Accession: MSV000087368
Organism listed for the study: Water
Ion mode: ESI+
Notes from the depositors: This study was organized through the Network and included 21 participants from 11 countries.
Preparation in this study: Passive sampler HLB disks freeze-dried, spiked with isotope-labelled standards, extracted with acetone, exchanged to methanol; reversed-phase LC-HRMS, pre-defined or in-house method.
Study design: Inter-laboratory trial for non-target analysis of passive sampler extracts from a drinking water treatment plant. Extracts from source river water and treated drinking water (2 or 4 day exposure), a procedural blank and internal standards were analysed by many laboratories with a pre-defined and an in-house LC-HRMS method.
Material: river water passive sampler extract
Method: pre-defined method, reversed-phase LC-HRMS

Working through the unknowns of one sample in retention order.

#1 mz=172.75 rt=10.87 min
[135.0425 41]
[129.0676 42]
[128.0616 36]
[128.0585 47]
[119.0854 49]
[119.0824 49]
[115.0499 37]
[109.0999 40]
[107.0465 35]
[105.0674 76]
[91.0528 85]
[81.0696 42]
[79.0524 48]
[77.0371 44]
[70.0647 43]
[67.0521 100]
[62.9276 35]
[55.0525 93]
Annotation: Unassigned.

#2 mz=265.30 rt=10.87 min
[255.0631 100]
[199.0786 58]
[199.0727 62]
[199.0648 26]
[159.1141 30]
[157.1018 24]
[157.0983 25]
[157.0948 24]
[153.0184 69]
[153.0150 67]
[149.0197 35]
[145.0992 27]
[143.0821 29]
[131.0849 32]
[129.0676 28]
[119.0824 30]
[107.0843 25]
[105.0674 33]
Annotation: No confident match or formula.

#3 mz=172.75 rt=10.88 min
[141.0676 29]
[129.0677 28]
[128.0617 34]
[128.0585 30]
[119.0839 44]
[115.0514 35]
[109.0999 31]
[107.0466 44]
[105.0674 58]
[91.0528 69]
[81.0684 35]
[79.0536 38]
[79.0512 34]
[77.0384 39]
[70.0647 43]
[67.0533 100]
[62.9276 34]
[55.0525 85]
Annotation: Unknown.

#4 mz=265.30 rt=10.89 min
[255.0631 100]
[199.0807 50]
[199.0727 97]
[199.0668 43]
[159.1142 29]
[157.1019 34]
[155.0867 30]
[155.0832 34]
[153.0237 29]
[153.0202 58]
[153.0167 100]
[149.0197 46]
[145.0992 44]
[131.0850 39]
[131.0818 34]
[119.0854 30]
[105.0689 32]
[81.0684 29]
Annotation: No confident match or formula.

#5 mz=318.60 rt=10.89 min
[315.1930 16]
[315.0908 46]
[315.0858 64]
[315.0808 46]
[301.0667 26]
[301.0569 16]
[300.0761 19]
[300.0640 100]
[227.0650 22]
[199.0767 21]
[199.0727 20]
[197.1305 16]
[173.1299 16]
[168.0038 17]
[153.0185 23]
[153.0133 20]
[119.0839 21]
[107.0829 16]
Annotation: Unknown.

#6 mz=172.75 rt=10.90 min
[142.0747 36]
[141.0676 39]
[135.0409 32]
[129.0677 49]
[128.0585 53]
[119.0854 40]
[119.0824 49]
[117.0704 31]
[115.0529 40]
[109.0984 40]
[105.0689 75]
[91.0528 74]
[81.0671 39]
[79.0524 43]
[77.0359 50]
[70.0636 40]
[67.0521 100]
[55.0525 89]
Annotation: Unknown.

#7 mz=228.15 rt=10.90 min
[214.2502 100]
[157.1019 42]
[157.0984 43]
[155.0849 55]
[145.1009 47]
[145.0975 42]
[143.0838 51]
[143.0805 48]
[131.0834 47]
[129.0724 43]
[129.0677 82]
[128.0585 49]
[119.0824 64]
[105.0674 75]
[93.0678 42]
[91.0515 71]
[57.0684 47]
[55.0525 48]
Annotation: Fragments with one fitting formula: 145.1009 C11H13+.

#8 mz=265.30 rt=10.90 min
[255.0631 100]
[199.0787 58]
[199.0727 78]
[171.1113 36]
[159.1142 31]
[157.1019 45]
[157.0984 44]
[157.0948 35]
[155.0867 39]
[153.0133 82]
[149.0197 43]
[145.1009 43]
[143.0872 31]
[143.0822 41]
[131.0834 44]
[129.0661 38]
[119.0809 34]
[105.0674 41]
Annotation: Not annotated.
